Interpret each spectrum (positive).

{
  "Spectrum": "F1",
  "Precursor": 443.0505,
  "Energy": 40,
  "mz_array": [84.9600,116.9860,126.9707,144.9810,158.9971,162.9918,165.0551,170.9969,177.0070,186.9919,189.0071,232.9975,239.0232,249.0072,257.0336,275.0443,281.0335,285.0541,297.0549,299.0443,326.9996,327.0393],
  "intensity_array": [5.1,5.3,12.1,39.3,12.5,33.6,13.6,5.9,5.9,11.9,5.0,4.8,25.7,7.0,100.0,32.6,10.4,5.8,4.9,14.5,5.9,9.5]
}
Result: Reads as metal adduct ion.

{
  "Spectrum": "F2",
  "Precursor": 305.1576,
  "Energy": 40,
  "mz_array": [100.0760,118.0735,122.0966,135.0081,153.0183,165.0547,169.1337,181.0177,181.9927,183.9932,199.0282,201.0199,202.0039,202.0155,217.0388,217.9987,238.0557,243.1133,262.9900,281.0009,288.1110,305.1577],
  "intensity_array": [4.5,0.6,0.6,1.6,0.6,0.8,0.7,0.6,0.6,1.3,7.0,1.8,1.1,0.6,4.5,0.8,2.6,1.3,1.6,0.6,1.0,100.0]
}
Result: Composition C12H26NaO7+; not identified further. Another ion of the same compound would help confirm this.

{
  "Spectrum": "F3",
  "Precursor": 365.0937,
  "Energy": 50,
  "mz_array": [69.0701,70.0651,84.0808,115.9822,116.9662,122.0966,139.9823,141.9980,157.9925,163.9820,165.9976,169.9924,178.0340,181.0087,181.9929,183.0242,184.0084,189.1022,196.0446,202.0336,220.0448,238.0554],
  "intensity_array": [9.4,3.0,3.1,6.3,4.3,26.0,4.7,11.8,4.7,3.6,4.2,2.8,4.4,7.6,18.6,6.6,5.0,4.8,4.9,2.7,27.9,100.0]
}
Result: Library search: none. No confident formula. Low-mass fragments fit 122.0966 C8H12N+, 69.0701 C5H9+.

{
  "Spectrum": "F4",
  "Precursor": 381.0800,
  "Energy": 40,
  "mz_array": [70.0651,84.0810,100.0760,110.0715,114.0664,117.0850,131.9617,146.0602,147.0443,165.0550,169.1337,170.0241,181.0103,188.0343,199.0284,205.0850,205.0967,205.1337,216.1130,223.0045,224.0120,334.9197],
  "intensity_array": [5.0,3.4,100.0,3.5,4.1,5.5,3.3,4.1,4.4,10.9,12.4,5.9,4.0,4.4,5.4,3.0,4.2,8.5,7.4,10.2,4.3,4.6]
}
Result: Best ion formula, uncertain: C15H18NaO10+. This scan alone may not settle the call. Some main peaks are unassigned, so the spectrum may be mixed.

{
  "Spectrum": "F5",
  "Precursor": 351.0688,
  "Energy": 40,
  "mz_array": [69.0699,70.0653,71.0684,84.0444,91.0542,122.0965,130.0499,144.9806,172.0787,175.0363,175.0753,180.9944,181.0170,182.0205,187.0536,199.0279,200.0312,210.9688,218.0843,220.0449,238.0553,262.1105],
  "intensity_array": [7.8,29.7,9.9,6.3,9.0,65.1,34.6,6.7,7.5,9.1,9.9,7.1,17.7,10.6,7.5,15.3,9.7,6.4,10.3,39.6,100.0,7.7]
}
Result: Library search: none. No confident formula. Low-mass fragments fit 130.0499 C5H8NO3+, 122.0965 C8H12N+, 91.0542 C7H7+, 84.0444 C4H6NO+, 70.0653 C4H8N+, 69.0699 C5H9+.

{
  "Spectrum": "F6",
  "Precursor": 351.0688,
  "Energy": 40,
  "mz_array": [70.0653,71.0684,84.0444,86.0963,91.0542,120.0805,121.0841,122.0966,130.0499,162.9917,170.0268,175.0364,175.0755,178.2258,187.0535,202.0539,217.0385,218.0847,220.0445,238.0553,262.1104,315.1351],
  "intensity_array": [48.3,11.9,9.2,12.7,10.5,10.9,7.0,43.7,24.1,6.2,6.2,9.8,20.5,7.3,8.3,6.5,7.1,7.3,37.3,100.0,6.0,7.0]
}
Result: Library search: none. No confident formula. Low-mass fragments fit 130.0499 C5H8NO3+, 122.0966 C8H12N+, 120.0805 C8H10N+, 91.0542 C7H7+, 86.0963 C5H12N+, 84.0444 C4H6NO+, 70.0653 C4H8N+.

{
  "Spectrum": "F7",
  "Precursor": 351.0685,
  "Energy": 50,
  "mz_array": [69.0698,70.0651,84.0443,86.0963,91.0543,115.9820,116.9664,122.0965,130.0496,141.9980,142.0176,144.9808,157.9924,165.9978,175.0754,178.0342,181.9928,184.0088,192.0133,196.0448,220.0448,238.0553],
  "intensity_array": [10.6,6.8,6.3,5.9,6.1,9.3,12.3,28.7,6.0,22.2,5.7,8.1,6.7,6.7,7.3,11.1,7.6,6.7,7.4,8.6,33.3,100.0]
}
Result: Composition C14H16NaO9+; not identified further. This scan alone may not settle the call. Some main peaks are unassigned, so the spectrum may be mixed.

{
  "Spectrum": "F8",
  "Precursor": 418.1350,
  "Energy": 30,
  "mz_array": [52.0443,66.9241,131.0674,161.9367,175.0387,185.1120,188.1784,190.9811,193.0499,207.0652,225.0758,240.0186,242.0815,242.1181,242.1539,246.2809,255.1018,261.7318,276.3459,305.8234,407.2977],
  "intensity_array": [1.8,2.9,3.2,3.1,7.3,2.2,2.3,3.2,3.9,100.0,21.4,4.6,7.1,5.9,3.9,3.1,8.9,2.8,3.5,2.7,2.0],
  "assignment": ["","","","","C10H7O3+","","","","","C11H11O4+","C11H13O5+","","C14H12NO3+","C15H16NO2+","","","C16H15O3+","","","",""]
}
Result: Tentatively Sinapic acid glucuronide, COc1cc(C=CC(=O)O)cc(OC)c1OC1OC(C(=O)O)C(O)C(O)C1O or a related isomer (C17H20O11, [M+NH4]+). Likely class: Organooxygen compounds.
Possible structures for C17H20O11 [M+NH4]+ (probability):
- 0.10 Sinapic acid glucuronide, COc1cc(C=CC(=O)O)cc(OC)c1OC1OC(C(=O)O)C(O)C(O)C1O
- 0.90 not listed

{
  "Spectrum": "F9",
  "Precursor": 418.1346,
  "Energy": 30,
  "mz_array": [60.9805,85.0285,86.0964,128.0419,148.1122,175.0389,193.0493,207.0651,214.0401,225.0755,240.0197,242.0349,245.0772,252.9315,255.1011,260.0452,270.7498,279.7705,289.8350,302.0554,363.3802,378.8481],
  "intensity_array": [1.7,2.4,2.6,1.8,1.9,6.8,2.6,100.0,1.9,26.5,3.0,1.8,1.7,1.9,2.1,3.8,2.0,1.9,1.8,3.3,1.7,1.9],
  "assignment": ["","","","","","C10H7O3+","","C11H11O4+","","C11H13O5+","","","","","","","","","","","",""]
}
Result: Tentatively Sinapic acid glucuronide, COc1cc(C=CC(=O)O)cc(OC)c1OC1OC(C(=O)O)C(O)C(O)C1O or a related isomer (C17H20O11, [M+NH4]+). Likely class: Organooxygen compounds.
Possible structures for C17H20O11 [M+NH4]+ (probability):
- 0.11 Sinapic acid glucuronide, COc1cc(C=CC(=O)O)cc(OC)c1OC1OC(C(=O)O)C(O)C(O)C1O
- 0.89 not listed

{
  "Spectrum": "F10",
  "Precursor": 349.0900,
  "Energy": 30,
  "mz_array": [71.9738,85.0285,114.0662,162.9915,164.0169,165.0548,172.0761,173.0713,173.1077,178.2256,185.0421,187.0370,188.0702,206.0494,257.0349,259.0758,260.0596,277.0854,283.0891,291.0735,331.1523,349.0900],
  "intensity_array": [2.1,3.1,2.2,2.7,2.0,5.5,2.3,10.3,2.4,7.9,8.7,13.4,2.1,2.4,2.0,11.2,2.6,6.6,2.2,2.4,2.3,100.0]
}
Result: Composition C15H18NaO8+; not identified further. This scan alone may not settle the call.

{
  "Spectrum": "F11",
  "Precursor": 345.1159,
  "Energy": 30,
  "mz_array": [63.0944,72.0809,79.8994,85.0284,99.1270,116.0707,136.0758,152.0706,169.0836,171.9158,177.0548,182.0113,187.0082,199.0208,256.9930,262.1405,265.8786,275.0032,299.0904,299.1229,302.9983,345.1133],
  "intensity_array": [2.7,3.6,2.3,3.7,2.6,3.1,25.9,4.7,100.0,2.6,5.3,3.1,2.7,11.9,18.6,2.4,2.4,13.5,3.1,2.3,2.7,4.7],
  "assignment": ["","","","","","","","","C7H14NaO3+","","C10H9O3+","","","C6H8NaO6+","","","","","","","","C13H22NaO9+ precursor"]
}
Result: Ion C13H22NaO9+, likely [M+Na]+ of C13H22O9; structure open. This scan alone may not settle the call.

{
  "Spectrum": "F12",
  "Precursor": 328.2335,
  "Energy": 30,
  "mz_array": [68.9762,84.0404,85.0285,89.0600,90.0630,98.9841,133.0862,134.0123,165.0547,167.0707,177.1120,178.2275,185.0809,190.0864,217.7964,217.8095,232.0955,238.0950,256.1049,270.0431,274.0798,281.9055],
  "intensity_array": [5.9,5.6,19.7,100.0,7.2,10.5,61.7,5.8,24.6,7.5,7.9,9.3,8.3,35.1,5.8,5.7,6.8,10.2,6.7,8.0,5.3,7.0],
  "assignment": ["","","C4H5O2+","C4H9O2+","","","C6H13O3+","","","C9H11O3+","C8H17O4+","","","","","","","","","","",""]
}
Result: Best ion formula, uncertain: C14H34NO7+. The call may need more than this one scan.
Possible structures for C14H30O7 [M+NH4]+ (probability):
- 0.22 CCC(CO)(CO)COCCOCCOCCOCCO
- 0.78 not listed

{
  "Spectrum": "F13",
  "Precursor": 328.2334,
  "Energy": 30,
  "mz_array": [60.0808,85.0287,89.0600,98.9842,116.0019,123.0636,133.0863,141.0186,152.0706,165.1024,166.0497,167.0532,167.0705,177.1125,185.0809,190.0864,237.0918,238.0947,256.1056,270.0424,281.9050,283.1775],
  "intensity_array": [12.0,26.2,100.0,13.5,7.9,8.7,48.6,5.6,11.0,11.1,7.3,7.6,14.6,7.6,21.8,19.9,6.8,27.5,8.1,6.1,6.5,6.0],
  "assignment": ["","C4H5O2+","C4H9O2+","","","","C6H13O3+","","C8H10NO2+","","","","C9H11O3+","C8H17O4+","","","","","","","",""]
}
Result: Best ion formula, uncertain: C14H34NO7+. The call may need more than this one scan.
Possible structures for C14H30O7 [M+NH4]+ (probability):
- 0.22 CCC(CO)(CO)COCCOCCOCCOCCO
- 0.78 not listed

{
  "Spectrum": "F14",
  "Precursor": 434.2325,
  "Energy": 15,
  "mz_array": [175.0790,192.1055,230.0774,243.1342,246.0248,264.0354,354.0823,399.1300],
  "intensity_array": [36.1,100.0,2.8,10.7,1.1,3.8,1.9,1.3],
  "assignment": ["C8H15O2S+","C8H18NO2S+","","C11H19N2O4+","","","",""]
}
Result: Best ion formula, uncertain: C19H36N3O6S+.

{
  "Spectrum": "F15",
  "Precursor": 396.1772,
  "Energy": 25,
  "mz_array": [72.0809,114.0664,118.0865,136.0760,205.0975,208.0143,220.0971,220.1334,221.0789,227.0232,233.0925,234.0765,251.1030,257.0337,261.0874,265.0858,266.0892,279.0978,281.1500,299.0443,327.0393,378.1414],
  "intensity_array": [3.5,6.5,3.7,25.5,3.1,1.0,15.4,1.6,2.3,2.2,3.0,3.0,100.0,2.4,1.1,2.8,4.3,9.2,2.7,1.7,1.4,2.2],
  "assignment": ["","C4H8N3O+","","C8H10NO+","","","C12H14NO3+","","","","","","C12H15N2O4+","","","","","C13H15N2O5+","","","",""]
}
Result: Tentatively Asp-Tyr-Val, CC(C)C(NC(=O)C(Cc1ccc(O)cc1)NC(=O)C(N)CC(=O)O)C(=O)O or a related isomer (C18H25N3O7, [M+H]+).
Possible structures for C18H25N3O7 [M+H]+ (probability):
- 0.52 Asp-Tyr-Val, CC(C)C(NC(=O)C(Cc1ccc(O)cc1)NC(=O)C(N)CC(=O)O)C(=O)O
- 0.48 not listed

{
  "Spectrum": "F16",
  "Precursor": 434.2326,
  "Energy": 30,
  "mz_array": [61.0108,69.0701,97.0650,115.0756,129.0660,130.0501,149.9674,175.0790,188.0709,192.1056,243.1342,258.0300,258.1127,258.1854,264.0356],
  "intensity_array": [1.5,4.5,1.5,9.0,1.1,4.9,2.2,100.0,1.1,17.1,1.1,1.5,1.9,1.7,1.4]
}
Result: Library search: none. Candidate ion formulas, none certain: C19H36N3O6S+ (score 0.54, explains 88%). Top candidate: [M+H]+ of C19H35N3O6S. If C19H36N3O6S+: fragments: 192.1056 C8H18NO2S+, 175.0790 C8H15O2S+, 130.0501 C5H8NO3+, 115.0756 C6H11O2+, 69.0701 C5H9+.

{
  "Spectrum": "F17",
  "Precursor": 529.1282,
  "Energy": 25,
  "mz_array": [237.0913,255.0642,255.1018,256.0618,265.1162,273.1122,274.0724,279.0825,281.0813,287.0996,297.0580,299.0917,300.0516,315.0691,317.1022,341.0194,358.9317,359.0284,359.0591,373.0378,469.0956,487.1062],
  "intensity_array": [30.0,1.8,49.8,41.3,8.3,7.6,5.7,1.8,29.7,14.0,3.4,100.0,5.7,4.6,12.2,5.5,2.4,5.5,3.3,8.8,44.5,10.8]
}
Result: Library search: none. Candidate ion formulas, none certain: C25H25N2O9S+ (score 0.18, explains 95%); C19H26N2NaO14+ (score 0.10, explains 95%).

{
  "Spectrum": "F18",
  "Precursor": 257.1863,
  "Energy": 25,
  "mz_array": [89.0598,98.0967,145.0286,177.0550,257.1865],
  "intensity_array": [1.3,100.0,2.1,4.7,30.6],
  "assignment": ["","C6H12N+","","","C13H25N2O3+ precursor"]
}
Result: Ion C13H25N2O3+, likely [M+H]+ of C13H24N2O3; structure open.
Possible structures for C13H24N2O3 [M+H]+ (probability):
- 0.10 3-methyl-2-(3-piperidin-1-ylpropanoylamino)butanoic acid, CC(C)C(NC(=O)CCN1CCCCC1)C(=O)O
- 0.90 not listed

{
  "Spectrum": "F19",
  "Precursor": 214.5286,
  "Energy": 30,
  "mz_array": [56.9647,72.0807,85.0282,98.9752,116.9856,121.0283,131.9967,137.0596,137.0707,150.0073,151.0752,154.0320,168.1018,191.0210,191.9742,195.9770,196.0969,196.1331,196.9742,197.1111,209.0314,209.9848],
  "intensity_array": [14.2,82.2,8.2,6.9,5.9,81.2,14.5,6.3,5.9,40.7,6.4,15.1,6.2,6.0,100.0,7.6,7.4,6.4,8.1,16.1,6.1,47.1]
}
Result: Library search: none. No confident formula.

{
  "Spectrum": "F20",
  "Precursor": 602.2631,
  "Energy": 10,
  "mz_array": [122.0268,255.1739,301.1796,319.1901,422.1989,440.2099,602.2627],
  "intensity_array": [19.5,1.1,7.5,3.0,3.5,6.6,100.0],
  "assignment": ["C3H8NO2S+","C18H23O+","C19H25O3+","C19H27O4+","","C22H34NO6S+","C28H44NO11S+ precursor"]
}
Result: Best ion formula, uncertain: C28H44NO11S+.

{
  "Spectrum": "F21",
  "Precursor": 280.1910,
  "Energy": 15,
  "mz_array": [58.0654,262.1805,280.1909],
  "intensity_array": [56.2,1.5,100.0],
  "assignment": ["C3H8N+","","C16H26NO3+ precursor"]
}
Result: Tentatively Axomadol, COc1cccc(C2(O)CC(O)CCC2CN(C)C)c1 or a related isomer (C16H25NO3, [M+H]+).
Possible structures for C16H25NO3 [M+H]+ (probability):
- 0.42 Axomadol, COc1cccc(C2(O)CC(O)CCC2CN(C)C)c1
- 0.03 COc1ccc(C2(O)CC(O)CCC2CN(C)C)cc1
- 0.03 COc1ccc(C2(O)CCCCC2CN(C)C)c(O)c1
- 0.52 not listed

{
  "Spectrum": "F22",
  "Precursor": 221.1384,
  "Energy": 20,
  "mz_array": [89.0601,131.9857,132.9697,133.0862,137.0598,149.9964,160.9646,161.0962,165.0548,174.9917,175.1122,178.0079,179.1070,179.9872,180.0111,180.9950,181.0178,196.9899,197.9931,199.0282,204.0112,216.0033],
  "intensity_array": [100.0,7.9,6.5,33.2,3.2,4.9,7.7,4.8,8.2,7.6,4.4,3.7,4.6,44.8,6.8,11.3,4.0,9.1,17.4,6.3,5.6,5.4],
  "assignment": ["C4H9O2+","","","C6H13O3+","","","","","","","","","","","","","","","","","",""]
}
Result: Ion C10H21O5+, likely [M+H]+ of C10H20O5; structure open. This scan alone may not settle the call.
Possible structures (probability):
- 0.45 15-Crown-5, C1COCCOCCOCCOCCO1 as [M+H]+
- 0.12 pentaethylene glycol, OCCOCCOCCOCCOCCO as [M+H-H2O]+
- 0.43 not listed

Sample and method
Species named by the depositors: Homo sapiens
Data set: Recurrent unidentified spectra of human urine (consensus spectra)
